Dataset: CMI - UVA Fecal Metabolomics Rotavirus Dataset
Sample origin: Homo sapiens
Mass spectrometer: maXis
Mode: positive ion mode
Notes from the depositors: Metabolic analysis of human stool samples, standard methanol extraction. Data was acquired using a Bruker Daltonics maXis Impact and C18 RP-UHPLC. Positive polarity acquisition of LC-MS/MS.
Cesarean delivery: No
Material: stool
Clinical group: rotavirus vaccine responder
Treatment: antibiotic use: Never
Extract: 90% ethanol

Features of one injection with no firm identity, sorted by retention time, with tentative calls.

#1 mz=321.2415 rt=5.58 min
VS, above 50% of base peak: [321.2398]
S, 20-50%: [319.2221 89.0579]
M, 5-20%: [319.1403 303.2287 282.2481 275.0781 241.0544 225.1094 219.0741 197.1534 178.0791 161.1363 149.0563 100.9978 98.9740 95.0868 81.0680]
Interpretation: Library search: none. No formula scored well. Neutral losses: H2O to 303.2287. By mass alone: 95.0868 C7H11+.

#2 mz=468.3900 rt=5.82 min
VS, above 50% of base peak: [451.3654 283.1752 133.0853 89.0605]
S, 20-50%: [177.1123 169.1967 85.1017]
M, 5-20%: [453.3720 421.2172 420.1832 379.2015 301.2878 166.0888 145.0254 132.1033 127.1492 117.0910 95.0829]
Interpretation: Tentative composition C24H54NO7+. (p = 0.59).
Possible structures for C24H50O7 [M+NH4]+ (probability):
Hexaethylene glycol monododecyl ether, CCCCCCCCCCCCOCCOCCOCCOCCOCCOCCO: 38%
none of these: 62%
Fragment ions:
85.1017 C6H13+
117.0910 C6H13O2+
127.1492 C9H19+
169.1967 C12H25+
283.1752 C12H27O7+
451.3654 C24H51O7+ (NH3 lost)

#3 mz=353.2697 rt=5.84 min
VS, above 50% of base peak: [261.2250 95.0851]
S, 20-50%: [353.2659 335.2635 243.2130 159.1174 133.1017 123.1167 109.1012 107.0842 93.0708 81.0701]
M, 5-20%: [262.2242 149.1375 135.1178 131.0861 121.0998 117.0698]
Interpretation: The ion is C21H37O4+. (p = 1.00).
Fragment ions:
81.0701 C6H9+
93.0708 C7H9+
95.0851 C7H11+
109.1012 C8H13+
117.0698 C9H9+
123.1167 C9H15+
131.0861 C10H11+
133.1017 C10H13+
135.1178 C10H15+
159.1174 C12H15+
243.2130 C18H27+
353.2659 C21H37O4+ (precursor)

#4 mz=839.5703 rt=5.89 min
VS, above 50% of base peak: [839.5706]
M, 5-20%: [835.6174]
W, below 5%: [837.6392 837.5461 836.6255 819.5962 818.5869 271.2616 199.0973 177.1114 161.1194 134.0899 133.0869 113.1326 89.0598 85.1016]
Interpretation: Tentative composition C41H84NaO15+. This ion alone may not settle the call.

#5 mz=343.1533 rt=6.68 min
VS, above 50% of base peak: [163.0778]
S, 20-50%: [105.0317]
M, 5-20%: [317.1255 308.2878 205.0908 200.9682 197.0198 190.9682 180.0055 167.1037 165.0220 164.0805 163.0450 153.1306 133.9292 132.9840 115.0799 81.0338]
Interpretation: Tentative composition C20H23O5+. Much of the strong signal is not assigned to this ion.

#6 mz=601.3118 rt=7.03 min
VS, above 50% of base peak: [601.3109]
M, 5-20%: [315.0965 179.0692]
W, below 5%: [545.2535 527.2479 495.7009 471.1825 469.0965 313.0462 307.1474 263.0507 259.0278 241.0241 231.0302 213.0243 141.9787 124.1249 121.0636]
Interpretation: Likely formula C28H51O10P ([M+Na]+, ion C28H51NaO10P+). This ion alone may not settle the call. (p = 0.80).
Fragment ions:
121.0636 C6H10NaO+
231.0302 C12H7O5+
241.0241 C8H11NaO5P+
315.0965 C12H21NaO6P+
545.2535 C24H43NaO10P+ (C4H8 lost)
601.3109 C28H51NaO10P+ (precursor)

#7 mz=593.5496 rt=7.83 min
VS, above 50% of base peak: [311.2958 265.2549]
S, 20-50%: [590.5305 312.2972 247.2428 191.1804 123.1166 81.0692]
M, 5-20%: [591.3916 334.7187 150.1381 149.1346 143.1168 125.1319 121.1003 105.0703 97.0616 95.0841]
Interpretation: Tentative composition C38H73O4+. (p = 0.58).
Fragment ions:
81.0692 C6H9+
105.0703 C8H9+
121.1003 C9H13+
123.1166 C9H15+
125.1319 C9H17+
191.1804 C14H23+
247.2428 C18H31+
265.2549 C18H33O+
311.2958 C20H39O2+

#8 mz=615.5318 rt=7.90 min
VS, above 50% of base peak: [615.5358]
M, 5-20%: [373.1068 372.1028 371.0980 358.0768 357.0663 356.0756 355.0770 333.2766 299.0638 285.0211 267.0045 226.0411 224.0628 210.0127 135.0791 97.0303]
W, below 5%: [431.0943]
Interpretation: Tentative composition C38H72NaO4+. This ion alone may not settle the call.

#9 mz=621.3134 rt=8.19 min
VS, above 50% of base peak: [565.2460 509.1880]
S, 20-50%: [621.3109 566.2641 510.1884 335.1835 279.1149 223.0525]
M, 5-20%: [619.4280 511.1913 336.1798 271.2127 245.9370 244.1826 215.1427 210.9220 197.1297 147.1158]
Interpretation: Likely formula C33H50O7P2 ([M+H]+, ion C33H51O7P2+). This scan alone may not settle the call. (p = 0.90).
Fragment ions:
197.1297 C8H22O3P+
215.1427 C15H19O+
223.0525 C11H12O3P+
509.1880 C25H35O7P2+
565.2460 C29H43O7P2+ (C4H8 lost)
621.3109 C33H51O7P2+ (precursor)

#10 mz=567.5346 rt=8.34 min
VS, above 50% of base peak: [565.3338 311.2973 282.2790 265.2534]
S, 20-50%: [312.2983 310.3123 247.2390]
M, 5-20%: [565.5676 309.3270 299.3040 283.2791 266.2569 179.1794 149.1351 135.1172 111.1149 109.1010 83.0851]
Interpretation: Tentative composition C36H71O4+. Much of the strong signal is not assigned to this ion.

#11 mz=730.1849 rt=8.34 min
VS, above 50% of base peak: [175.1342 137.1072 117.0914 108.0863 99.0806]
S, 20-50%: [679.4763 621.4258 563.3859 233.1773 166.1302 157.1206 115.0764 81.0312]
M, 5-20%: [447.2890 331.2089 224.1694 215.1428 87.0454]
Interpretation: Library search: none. No formula scored well. By mass alone: 137.1072 C8H13N2+, 115.0764 C6H11O2+, 87.0454 C4H7O2+.

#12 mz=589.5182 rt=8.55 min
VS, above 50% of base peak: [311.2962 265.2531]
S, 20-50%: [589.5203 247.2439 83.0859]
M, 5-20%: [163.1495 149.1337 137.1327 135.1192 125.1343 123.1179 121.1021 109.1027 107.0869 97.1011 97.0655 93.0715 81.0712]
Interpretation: Likely formula C36H70O4 ([M+Na]+, ion C36H70NaO4+). Class: Fatty Acyls. (p = 0.75).
Fragment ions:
81.0712 C6H9+
83.0859 C6H11+
97.0655 C6H9O+
97.1011 C7H13+
107.0869 C8H11+
121.1021 C9H13+
123.1179 C9H15+
137.1327 C10H17+
149.1337 C11H17+
163.1495 C12H19+
247.2439 C18H31+
265.2531 C18H33O+
311.2962 C20H39O2+
589.5203 C36H70NaO4+ (precursor)

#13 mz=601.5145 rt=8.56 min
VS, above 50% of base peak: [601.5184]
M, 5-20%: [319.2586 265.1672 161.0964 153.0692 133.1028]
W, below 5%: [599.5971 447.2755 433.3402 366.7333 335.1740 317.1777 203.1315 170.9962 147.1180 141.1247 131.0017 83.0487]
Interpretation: Tentative composition C37H70NaO4+. This ion alone may not settle the call.

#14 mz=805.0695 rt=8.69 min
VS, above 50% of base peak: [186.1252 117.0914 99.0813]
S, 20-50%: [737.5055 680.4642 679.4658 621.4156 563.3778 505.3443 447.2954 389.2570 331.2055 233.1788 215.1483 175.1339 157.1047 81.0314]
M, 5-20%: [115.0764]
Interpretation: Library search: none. No formula scored well. By mass alone: 115.0764 C6H11O2+, 99.0813 C6H11O+.

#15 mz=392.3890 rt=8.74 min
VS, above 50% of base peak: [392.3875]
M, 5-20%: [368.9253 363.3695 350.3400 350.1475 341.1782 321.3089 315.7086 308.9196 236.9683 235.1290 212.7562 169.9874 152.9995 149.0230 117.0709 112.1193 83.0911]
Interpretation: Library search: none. No formula scored well. Neutral losses: C3H6 to 350.3400. By mass alone: 117.0709 C9H9+.

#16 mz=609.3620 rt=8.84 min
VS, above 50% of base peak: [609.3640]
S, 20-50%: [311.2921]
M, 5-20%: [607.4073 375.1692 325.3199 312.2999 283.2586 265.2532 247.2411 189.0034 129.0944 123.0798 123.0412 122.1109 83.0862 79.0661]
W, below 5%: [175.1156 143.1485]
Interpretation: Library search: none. No formula scored well. By mass alone: 83.0862 C6H11+.

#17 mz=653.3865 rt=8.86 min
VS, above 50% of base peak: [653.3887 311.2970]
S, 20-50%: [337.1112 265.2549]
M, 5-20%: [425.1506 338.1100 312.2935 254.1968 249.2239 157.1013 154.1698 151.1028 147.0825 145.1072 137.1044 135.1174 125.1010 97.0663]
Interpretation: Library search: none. No formula scored well. By mass alone: 157.1013 C12H13+, 135.1174 C10H15+.

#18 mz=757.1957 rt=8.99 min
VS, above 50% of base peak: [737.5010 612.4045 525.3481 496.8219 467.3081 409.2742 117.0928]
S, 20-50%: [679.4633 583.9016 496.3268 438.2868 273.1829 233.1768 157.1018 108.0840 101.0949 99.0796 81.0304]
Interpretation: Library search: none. No formula scored well. By mass alone: 157.1018 C12H13+.

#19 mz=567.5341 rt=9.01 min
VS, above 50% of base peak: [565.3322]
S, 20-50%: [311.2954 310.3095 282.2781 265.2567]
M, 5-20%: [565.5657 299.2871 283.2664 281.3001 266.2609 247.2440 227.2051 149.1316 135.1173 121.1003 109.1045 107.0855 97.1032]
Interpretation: Tentative composition C36H71O4+. Much of the strong signal is not assigned to this ion.

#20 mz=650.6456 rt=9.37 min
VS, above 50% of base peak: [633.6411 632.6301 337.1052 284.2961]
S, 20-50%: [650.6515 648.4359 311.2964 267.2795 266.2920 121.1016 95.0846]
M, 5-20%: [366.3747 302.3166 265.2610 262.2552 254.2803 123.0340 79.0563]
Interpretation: Tentative composition C42H84NO3+. Much of the strong signal is not assigned to this ion.

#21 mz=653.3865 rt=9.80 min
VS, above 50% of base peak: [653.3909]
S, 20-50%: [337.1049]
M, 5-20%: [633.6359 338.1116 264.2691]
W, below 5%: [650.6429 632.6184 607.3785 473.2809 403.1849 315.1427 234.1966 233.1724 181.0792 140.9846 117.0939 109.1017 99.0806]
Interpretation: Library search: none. No formula scored well. By mass alone: 109.1017 C8H13+.

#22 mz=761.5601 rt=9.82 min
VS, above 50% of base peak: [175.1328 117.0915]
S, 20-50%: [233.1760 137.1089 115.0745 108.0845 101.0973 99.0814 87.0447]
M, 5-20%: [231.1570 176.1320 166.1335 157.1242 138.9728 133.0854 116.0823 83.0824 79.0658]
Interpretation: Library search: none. No formula scored well. By mass alone: 101.0973 C6H13O+, 99.0814 C6H11O+, 87.0447 C4H7O2+.

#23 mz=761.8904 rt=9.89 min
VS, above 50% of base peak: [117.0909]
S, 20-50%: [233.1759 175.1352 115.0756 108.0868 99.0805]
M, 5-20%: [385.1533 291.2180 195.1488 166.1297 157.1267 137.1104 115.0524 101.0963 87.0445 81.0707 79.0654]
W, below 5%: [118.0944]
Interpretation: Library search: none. No formula scored well. By mass alone: 87.0445 C4H7O2+, 81.0707 C6H9+.

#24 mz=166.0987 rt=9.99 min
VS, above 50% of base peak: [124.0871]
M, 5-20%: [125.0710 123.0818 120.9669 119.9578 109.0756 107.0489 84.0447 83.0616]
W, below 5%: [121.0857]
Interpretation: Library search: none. Tentative formulas, best first: C8H12N3O+ 0.30. Neutral losses: C2H2O to 124.0871. By mass alone: 123.0818 C8H11O+, 84.0447 C4H6NO+, 83.0616 C4H7N2+.
